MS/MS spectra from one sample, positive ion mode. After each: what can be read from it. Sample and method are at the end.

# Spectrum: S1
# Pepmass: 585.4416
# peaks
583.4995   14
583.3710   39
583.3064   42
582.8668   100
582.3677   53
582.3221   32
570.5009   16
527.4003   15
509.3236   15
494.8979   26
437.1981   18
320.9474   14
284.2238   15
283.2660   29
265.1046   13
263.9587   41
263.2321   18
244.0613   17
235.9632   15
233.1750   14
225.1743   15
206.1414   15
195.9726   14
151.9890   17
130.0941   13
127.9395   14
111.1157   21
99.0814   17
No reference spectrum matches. No formula scored well. Low-mass fragments fit 99.0814 C6H11O+. RT 572 s.

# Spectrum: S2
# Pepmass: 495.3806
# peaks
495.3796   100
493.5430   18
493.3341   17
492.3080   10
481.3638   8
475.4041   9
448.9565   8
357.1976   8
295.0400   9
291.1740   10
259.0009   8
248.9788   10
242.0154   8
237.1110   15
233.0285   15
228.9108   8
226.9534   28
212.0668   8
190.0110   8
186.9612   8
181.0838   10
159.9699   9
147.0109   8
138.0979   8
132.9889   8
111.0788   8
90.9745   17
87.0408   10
Tentative composition C31H52NaO3+. Another ion of the same compound would help confirm this. Much of the strong signal is not assigned to this ion. RT 589 s.

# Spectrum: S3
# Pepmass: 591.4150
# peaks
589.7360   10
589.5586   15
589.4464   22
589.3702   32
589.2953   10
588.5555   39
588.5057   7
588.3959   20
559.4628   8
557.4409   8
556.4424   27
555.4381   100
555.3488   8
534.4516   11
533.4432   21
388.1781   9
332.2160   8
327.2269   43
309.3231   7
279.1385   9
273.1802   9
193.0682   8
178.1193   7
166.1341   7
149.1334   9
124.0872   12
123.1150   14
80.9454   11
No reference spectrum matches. No formula scored well. Neutral losses: HCl to 555.4381. Low-mass fragments fit 166.1341 C9H16N3+, 149.1334 C11H17+. RT 601 s.

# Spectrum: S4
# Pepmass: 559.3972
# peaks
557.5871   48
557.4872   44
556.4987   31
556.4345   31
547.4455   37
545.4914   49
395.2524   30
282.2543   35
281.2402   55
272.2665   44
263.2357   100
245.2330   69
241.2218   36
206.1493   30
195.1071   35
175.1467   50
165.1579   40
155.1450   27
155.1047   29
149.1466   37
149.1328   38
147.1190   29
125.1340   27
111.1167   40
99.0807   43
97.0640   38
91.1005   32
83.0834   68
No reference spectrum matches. No formula scored well. Low-mass fragments fit 149.1328 C11H17+, 125.1340 C9H17+, 111.1167 C8H15+. RT 605 s.

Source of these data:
Sample origin: Homo sapiens
Acquired on: impact
Study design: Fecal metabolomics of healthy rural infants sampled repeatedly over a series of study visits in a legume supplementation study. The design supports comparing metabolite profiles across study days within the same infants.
Clinical group: healthy
Material: feces
Extract: ethanol-water (9:1)
Time: day 24
Method: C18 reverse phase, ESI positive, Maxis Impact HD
Title: Malawi Legume Study
MassIVE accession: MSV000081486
